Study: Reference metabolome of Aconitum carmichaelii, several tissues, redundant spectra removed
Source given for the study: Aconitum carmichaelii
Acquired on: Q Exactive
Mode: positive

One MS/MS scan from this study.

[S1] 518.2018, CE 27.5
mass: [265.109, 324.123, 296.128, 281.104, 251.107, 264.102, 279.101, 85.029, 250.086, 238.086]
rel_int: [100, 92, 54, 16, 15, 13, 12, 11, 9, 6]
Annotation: Ion formula probably C26H32NO10+. (p = 0.63)
